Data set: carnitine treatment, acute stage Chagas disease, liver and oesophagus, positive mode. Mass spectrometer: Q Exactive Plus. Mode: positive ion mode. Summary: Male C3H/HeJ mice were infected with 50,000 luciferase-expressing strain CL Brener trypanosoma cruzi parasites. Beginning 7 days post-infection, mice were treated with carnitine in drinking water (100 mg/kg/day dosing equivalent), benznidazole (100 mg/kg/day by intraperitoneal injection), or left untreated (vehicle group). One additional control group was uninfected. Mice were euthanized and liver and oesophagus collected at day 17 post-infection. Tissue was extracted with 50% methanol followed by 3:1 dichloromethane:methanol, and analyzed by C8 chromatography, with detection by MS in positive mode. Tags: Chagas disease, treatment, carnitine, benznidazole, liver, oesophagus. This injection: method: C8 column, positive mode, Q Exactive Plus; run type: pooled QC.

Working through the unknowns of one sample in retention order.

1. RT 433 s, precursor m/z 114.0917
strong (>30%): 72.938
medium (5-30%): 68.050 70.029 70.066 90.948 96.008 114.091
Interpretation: C6H12NO+; most likely C6H11NO as [M+H]+. No structure assigned.

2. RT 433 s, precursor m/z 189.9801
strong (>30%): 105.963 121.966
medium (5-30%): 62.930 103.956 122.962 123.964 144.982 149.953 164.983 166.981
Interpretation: Reads as inorganic or metal-containing ion. Confidence 0.80.

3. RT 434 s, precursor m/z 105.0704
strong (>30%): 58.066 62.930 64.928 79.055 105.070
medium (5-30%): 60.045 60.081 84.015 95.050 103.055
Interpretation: Best ion formula, uncertain: C8H9+. This spectrum alone may not be enough to confirm it. Some main peaks are unassigned, so the spectrum may be mixed.

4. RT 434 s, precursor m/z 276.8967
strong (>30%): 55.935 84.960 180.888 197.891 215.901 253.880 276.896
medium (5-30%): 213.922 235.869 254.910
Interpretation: Reads as inorganic or metal-containing ion. Confidence 0.80.

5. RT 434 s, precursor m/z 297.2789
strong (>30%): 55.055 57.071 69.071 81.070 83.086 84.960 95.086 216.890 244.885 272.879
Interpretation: The ion is C19H37O2+. Class: Fatty Acyls. Confidence 1.00.
Annotated peaks: 95.086 = C7H11+; 83.086 = C6H11+; 81.070 = C6H9+; 69.071 = C5H9+; 57.071 = C4H9+; 55.055 = C4H7+

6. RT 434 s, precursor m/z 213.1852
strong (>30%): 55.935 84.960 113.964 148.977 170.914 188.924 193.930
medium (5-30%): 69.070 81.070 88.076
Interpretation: Small ions: 81.070 C6H9+, 69.070 C5H9+. Formula: undetermined. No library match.

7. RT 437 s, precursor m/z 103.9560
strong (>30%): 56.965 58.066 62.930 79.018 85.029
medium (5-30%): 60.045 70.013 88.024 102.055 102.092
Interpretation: Formula: undetermined. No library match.

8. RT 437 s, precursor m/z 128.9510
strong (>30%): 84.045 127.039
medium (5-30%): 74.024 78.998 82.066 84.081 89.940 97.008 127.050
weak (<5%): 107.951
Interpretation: Best ion formula, uncertain: C2H3Cl2O2+. This spectrum alone may not be enough to confirm it. Some main peaks are unassigned, so the spectrum may be mixed.

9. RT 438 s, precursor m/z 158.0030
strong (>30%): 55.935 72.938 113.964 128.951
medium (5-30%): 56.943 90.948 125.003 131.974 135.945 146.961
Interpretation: Reads as inorganic or metal-containing ion. Confidence 0.80.

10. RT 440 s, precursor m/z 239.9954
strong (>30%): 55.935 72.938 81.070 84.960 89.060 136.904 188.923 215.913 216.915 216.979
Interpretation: Reads as inorganic or metal-containing ion. Confidence 0.80.

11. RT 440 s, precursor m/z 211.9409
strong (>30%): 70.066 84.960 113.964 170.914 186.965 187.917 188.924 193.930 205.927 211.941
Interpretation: Neutral losses: H2O to 193.930, H3PO4 to 113.964. Formula: undetermined. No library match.

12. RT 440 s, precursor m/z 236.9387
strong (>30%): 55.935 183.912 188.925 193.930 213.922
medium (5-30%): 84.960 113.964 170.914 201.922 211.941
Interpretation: Reads as inorganic or metal-containing ion. Confidence 0.65.

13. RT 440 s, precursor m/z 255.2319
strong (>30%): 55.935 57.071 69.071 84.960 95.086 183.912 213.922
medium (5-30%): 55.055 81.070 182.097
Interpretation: The ion is C16H31O2+. Some main peaks are unassigned, so the spectrum may be mixed.

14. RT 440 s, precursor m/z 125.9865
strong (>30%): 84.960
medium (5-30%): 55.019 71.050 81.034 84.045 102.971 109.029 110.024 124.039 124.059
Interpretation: Reads as calcium adduct ion (CaC3H4NO2+). Confidence 0.65.

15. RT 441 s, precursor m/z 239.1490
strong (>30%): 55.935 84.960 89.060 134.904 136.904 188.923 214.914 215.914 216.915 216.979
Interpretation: Best ion formula, uncertain: C10H23O6+. A better scan would help confirm this. Some main peaks are unassigned, so the spectrum may be mixed.
